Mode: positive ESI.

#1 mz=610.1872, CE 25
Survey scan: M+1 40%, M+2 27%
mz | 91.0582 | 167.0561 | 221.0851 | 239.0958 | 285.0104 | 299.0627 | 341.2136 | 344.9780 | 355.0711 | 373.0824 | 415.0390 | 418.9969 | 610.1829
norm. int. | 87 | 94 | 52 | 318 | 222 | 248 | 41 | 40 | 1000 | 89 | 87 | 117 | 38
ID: Likely siloxane background ion. Estimated probability 0.95. RT 12.5 min.

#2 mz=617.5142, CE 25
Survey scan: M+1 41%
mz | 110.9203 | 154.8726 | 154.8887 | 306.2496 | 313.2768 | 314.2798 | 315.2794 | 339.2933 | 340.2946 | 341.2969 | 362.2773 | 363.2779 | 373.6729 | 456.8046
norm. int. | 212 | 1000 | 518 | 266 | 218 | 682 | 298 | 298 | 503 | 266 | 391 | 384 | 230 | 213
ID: Ion formula C37H70NaO5+; adduct and structure open. A better scan would help confirm this. Some main peaks are unassigned, so the spectrum may be mixed. RT 12.4 min.

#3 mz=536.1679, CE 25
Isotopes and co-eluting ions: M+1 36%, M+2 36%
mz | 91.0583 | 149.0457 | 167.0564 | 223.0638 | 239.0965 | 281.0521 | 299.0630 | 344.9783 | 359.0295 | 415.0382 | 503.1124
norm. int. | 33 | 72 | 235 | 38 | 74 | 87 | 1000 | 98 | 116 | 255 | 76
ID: Likely siloxane background ion. Estimated probability 0.95. RT 12.6 min.

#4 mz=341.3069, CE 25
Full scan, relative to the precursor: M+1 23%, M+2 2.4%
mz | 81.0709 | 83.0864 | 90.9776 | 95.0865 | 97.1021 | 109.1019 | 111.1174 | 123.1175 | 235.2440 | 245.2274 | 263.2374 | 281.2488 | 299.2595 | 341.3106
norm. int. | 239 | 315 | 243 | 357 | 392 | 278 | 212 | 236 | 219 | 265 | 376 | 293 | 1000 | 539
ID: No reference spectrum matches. Formula: undetermined. Fragments with one fitting formula: 123.1175 C9H15+, 111.1174 C8H15+, 109.1019 C8H13+, 97.1021 C7H13+, 95.0865 C7H11+, 83.0864 C6H11+, 81.0709 C6H9+. RT 12.3 min.

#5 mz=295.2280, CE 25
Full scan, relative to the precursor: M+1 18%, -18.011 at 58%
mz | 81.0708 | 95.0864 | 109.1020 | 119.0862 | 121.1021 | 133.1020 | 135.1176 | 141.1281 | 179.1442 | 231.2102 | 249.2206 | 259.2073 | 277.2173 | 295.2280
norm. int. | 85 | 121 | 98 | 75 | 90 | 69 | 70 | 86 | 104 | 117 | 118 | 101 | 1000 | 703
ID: Ion C18H31O3+, likely [M+H]+ of C18H30O3; structure open. RT 12.5 min.

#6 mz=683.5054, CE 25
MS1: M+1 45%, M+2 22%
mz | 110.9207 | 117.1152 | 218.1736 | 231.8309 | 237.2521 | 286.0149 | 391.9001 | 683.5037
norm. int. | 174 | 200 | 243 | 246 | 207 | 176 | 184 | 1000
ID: Ion formula C41H72KO5+; adduct and structure open. This ion alone may not settle the call. Some main peaks are unassigned, so the spectrum may be mixed. RT 12.4 min.

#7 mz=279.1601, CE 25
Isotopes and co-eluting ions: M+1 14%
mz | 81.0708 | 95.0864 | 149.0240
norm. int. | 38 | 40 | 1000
ann | - | C7H11+ | C8H5O3+
ID: Ion C16H23O4+, likely [M+H]+ of C16H22O4; structure open. Likely class: Benzene and substituted derivatives. Estimated probability 0.99. RT 12.5 min.
Possible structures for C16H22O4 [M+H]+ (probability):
- Dibutyl phthalate, CCCCOC(=O)c1ccccc1C(=O)OCCCC: 30%
- Diisobutyl phthalate, CC(C)COC(=O)c1ccccc1C(=O)OCC(C)C: 7%
- MEHP, CCCCC(CC)COC(=O)c1ccccc1C(=O)O: 5%
- something else: 58%

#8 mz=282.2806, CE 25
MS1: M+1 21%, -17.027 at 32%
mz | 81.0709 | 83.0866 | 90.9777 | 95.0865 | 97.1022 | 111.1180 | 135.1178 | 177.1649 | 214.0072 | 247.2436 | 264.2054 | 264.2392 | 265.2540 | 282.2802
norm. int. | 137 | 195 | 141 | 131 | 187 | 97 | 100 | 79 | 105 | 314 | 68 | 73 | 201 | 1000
ann | C6H9+ | C6H11+ | - | C7H11+ | C7H13+ | C8H15+ | C10H15+ | - | - | C18H31+ loss of H2O + NH3 | - | - | C18H33O+ loss of NH3 | C18H36NO+ (precursor)
ID: Ion formula C18H36NO+; adduct and structure open. Likely class: Fatty Acyls. Estimated probability 1.00. RT 12.4 min.

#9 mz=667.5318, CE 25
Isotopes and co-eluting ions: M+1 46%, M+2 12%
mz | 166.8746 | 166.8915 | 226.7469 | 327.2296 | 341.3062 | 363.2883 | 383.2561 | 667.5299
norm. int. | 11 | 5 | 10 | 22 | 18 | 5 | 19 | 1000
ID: Best ion formula, uncertain: C41H72NaO5+. This ion alone may not settle the call. RT 12.4 min.

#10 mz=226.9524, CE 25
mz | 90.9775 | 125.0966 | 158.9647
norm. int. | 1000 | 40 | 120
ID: Probably not a sample metabolite as such: salt cluster ion, C3HO4F3Na3+. Estimated probability 0.97. RT 12.6 min.

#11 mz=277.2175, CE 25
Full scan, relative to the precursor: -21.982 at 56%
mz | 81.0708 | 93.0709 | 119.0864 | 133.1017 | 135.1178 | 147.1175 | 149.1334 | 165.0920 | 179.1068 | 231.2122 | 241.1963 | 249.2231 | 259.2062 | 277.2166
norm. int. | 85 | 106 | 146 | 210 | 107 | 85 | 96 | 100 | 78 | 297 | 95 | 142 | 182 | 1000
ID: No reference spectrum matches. Formula: undetermined. Mass differences fit CO to 249.2231, 2 H2O to 241.1963, CH2O2 to 231.2122. Fragments with one fitting formula: 149.1334 C11H17+, 147.1175 C11H15+, 135.1178 C10H15+, 119.0864 C9H11+, 93.0709 C7H9+, 81.0708 C6H9+. RT 12.6 min.

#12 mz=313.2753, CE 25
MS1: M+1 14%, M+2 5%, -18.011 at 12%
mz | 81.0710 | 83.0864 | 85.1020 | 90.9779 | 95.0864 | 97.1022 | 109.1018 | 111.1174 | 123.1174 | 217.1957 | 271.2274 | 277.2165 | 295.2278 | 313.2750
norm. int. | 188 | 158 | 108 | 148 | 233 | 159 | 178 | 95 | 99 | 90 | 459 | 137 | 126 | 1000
ann | C6H9+ | C6H11+ | C6H13+ | - | C7H11+ | C7H13+ | C8H13+ | C8H15+ | C9H15+ | - | - | - | - | C19H37O3+ (precursor)
ID: Ion formula C19H37O3+; adduct and structure open. May be an in-source fragment. Estimated probability 0.99. RT 12.3 min.

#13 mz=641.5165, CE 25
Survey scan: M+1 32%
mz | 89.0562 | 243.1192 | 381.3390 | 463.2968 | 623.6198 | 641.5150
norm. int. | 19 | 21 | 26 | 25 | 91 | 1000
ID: Best ion formula, uncertain: C39H70NaO5+. This ion alone may not settle the call. RT 12.3 min.

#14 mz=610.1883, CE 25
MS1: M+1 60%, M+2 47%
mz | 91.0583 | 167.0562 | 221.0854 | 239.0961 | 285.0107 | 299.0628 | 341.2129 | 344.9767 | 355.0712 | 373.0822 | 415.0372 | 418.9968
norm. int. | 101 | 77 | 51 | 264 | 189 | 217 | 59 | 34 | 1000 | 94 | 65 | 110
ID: Likely siloxane background ion. Estimated probability 0.95. RT 12.4 min.

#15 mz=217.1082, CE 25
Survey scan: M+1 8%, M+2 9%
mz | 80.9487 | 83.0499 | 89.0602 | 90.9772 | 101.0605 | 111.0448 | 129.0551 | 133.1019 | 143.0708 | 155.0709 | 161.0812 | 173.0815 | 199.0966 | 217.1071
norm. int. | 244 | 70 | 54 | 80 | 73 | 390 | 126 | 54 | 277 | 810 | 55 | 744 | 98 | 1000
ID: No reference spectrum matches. Formula: undetermined. Fragments with one fitting formula: 111.0448 C6H7O2+, 101.0605 C5H9O2+, 89.0602 C4H9O2+, 83.0499 C5H7O+. RT 12.4 min.

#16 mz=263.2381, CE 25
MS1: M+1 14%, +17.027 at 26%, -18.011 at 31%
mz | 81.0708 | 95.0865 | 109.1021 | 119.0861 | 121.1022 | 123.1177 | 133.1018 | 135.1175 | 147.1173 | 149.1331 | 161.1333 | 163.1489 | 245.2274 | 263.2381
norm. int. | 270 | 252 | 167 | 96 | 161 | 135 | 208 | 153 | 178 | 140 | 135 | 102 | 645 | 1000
ann | C6H9+ | C7H11+ | C8H13+ | C9H11+ | C9H13+ | C9H15+ | C10H13+ | C10H15+ | C11H15+ | C11H17+ | C12H17+ | C12H19+ | - | C18H31O+ (precursor)
ID: Ion formula C18H31O+; adduct and structure open. Likely class: Fatty Acyls. Estimated probability 1.00. RT 12.6 min.

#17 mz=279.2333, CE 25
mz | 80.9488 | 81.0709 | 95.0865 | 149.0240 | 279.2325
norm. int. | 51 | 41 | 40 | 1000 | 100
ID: Ion formula C18H31O2+; adduct and structure open. A better scan would help confirm this. Some main peaks are unassigned, so the spectrum may be mixed. The spectrum may be mixed. RT 12.3 min.

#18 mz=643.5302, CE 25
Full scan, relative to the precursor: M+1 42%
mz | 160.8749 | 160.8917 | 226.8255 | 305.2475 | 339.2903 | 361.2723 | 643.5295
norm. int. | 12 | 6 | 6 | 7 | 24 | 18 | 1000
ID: Best ion formula, uncertain: C39H72NaO5+. A better scan would help confirm this. RT 12.5 min.

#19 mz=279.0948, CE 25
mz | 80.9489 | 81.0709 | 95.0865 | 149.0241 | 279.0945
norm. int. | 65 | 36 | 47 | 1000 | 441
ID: Ion formula C18H16OP+; adduct and structure open. Some main peaks are unassigned, so the spectrum may be mixed. The spectrum may be mixed. RT 12.3 min.

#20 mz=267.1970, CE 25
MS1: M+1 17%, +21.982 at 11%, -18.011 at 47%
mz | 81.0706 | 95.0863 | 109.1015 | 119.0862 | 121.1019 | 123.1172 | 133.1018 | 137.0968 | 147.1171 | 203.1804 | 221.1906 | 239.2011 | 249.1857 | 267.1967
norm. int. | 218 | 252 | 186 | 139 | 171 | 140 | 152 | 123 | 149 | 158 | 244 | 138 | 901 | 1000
ann | C6H9+ | C7H11+ | C8H13+ | C9H11+ | C9H13+ | C9H15+ | C10H13+ | C9H13O+ | C11H15+ | C15H23+ loss of CH2O2 + H2O | - | - | - | C16H27O3+ (precursor)
ID: Ion formula C16H27O3+; adduct and structure open. Estimated probability 1.00. RT 12.3 min.

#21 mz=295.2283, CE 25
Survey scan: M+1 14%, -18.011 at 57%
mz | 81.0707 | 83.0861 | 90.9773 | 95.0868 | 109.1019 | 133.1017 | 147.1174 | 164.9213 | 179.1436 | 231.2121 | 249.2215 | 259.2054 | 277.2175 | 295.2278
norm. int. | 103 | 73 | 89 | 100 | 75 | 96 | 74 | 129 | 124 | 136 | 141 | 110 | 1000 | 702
ann | C6H9+ | C6H11+ | - | C7H11+ | C8H13+ | C10H13+ | C11H15+ | - | C12H19O+ | C17H27+ loss of CH2O2 + H2O | - | - | C18H29O2+ loss of H2O | C18H31O3+ (precursor)
ID: Ion C18H31O3+, likely [M+H]+ of C18H30O3; structure open. Estimated probability 0.82. RT 12.4 min.

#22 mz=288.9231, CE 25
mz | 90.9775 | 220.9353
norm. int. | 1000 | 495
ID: Likely inorganic or metal-containing ion. A better scan would help confirm this. Estimated probability 0.78. RT 12.6 min.

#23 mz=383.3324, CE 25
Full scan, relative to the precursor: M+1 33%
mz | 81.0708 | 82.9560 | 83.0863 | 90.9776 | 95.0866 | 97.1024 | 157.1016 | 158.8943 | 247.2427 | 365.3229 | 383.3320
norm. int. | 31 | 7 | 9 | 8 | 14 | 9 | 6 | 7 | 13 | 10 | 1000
ann | C6H9+ | - | C6H11+ | - | C7H11+ | C7H13+ | C12H13+ | - | - | C27H41+ loss of H2O | C27H43O+ (precursor)
ID: Ion C27H43O+, likely [M+H]+ of C27H42O; structure open. Likely class: Steroids and steroid derivatives. Estimated probability 0.75. RT 12.4 min.
Possible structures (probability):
- 3,5-cholestadien-7-one, CC(C)CCCC(C)C1CCC2C3C(=O)C=C4C=CCCC4(C)C3CCC12C as [M+H]+: 51%
- CC(C)CCCC(C)C1CCC2C3=CC=C4CC(=O)CCC4(C)C3CCC21C as [M+H]+: 13%
- 7-Oxocholesterol, CC(C)CCCC(C)C1CCC2C3C(=O)C=C4CC(O)CCC4(C)C3CCC12C as [M+H-H2O]+: 4%
- CC(C)CCCC(C)C1CCC2C3C(C=O)=C4C=CCCC4(C)C3CCC12C as [M+H]+: 4%
- something else: 28%

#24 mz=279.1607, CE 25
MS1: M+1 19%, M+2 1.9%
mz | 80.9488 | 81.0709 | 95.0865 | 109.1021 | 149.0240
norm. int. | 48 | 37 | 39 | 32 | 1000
ann | - | - | - | - | C8H5O3+
ID: Ion C16H23O4+, likely [M+H]+ of C16H22O4; structure open. Likely class: Benzene and substituted derivatives. Estimated probability 0.96. RT 12.4 min.
Possible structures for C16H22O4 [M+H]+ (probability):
- Dibutyl phthalate, CCCCOC(=O)c1ccccc1C(=O)OCCCC: 30%
- Diisobutyl phthalate, CC(C)COC(=O)c1ccccc1C(=O)OCC(C)C: 8%
- something else: 62%

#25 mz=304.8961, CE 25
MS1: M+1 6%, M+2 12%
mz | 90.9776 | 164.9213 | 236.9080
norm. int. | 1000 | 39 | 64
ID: Likely inorganic or metal-containing ion. A better scan would help confirm this. Estimated probability 0.78. RT 12.3 min.

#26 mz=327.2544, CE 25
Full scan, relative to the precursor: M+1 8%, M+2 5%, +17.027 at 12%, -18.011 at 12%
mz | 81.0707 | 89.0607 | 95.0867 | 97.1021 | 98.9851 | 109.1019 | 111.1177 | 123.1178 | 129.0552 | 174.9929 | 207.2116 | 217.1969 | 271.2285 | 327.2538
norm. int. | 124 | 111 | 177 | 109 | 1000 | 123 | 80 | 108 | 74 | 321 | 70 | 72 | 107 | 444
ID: Ion formula C19H35O4+; adduct and structure open. A better scan would help confirm this. RT 12.4 min.

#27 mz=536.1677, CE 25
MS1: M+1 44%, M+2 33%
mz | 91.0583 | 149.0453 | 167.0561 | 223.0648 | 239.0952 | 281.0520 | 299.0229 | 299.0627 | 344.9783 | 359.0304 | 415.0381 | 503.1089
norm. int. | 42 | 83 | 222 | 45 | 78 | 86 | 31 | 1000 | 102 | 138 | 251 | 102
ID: Likely siloxane background ion. Estimated probability 0.95. RT 12.4 min.

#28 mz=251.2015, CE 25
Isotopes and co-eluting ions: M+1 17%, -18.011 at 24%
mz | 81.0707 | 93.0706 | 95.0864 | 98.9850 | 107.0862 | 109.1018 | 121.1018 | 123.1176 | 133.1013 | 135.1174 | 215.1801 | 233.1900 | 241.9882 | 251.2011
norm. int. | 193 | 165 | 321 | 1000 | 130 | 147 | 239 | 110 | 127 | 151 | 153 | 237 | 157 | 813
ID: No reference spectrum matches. Formula: undetermined. Mass differences fit 2 H2O to 215.1801. Fragments with one fitting formula: 135.1174 C10H15+, 123.1176 C9H15+, 121.1018 C9H13+, 109.1018 C8H13+, 107.0862 C8H11+, 95.0864 C7H11+, 93.0706 C7H9+, 81.0707 C6H9+. RT 12.6 min.

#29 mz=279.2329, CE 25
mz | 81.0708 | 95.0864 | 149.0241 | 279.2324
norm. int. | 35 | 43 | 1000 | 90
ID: Ion formula C18H31O2+; adduct and structure open. May be an in-source fragment. Some main peaks are unassigned, so the spectrum may be mixed. The spectrum may be mixed. RT 12.4 min.

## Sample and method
Sample origin: Mus musculus
Mass spectrometer: Thermo Q Exactive Plus Orbitrap
Study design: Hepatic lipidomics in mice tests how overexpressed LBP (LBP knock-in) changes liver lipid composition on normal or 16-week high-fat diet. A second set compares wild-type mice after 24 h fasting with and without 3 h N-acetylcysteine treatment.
Time: 16 weeks
Genotype: wild type
Method: positive mode, reversed phase C18
Material: liver
Treatment: high-fat diet
Title: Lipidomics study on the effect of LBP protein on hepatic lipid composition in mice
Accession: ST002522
